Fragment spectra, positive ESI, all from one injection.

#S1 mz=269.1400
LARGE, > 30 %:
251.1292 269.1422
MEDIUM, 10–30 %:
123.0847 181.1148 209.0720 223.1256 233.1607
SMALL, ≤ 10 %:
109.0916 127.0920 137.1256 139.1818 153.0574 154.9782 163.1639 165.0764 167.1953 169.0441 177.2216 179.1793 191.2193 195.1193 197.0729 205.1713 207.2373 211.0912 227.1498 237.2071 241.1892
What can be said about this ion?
Neutral losses: H2O to 251.1292. Tentative formulas, best first: C13H22N2O2P+ (26% of fragment height). RT 3.1 min.

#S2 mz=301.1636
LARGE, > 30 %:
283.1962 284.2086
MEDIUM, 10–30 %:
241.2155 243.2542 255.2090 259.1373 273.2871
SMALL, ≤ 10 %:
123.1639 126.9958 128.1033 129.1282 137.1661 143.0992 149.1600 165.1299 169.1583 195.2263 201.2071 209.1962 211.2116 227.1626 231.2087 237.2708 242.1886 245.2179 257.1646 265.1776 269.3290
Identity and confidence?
Ion formula probably C15H25O6+. Another ion of the same compound would help confirm this. RT 3.8 min.

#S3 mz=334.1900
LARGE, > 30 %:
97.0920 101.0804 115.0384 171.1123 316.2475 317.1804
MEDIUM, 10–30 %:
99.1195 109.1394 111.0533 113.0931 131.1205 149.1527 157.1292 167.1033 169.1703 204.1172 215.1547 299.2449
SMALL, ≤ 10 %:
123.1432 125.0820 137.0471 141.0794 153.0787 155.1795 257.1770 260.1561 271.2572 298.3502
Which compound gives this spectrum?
Fragments with one fitting formula: 171.1123 C8H15N2O2+, 155.1795 C11H23+, 125.0820 C5H9N4+, 115.0384 C5H7O3+. RT 9.3 min.

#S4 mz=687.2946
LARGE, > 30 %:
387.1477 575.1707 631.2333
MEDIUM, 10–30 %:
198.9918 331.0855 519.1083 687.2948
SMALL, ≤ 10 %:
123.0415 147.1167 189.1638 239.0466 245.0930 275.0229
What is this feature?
Neutral losses: C4H8 to 631.2333. Tentative formulas, best first: C27H53NaO16P+ (100% of fragment height). RT 10.2 min.

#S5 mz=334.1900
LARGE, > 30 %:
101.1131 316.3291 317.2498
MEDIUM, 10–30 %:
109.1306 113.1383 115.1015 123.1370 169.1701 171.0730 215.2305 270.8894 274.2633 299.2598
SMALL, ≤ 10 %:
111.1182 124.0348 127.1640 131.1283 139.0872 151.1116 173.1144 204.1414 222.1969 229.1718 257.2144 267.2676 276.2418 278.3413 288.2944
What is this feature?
Fragments with one fitting formula: 169.1701 C10H21N2+, 151.1116 C10H15O+, 131.1283 C5H15N4+. RT 13.6 min.

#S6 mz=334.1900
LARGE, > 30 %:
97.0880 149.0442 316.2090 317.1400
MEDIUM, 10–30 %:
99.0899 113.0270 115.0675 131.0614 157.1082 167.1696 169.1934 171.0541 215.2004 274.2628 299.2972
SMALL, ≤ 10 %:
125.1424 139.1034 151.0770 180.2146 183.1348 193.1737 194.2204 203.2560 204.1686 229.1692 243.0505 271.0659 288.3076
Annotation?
Fragments with one fitting formula: 157.1082 C6H13N4O+. RT 17.8 min.

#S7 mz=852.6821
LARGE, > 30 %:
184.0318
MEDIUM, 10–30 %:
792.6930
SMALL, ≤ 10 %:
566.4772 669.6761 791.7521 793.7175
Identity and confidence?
Ion formula C50H95NO7P+; adduct and structure open. A better scan would help confirm this. RT 24.0 min.

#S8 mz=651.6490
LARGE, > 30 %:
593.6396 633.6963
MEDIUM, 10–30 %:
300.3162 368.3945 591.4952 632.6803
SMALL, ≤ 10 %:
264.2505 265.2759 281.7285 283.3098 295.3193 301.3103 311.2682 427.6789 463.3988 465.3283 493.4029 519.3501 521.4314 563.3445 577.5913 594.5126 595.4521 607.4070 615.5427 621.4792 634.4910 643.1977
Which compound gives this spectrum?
Reads as inorganic or metal-containing ion. A better scan would help confirm this. (p = 0.78). RT 24.0 min.

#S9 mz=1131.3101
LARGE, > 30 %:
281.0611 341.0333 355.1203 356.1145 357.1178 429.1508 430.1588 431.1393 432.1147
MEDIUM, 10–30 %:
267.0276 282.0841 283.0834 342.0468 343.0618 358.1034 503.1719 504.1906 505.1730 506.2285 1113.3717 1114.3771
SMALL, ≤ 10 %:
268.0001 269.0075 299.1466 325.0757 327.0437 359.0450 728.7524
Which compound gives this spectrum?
Reads as siloxane background ion. A better scan would help confirm this. (p = 0.93). RT 25.5 min.

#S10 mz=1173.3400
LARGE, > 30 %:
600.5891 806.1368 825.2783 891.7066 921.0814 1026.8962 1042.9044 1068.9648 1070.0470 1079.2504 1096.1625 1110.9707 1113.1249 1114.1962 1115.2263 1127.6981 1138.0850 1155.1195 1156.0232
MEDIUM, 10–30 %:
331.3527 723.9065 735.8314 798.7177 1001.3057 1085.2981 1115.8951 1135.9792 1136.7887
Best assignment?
Ion formula probably C58H61O26+. RT 25.5 min.

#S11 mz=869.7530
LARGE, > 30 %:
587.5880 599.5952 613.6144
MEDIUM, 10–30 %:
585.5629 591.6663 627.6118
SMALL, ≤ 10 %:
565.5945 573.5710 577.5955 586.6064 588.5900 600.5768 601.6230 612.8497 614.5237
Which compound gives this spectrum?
Ion formula C54H102NaO6+; adduct and structure open. A better scan would help confirm this. RT 28.5 min.

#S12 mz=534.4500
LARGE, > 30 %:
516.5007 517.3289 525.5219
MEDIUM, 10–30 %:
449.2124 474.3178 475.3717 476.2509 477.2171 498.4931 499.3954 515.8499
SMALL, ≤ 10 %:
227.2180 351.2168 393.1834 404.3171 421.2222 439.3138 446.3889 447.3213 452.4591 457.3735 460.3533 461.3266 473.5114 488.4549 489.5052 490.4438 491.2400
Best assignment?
Ion formula probably C33H60NO4+. RT 30.0 min.

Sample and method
MS platform: LTQ Velos ETD
Run type: pooled QC
Method: LC-MS/MS lipidomics positive mode
Data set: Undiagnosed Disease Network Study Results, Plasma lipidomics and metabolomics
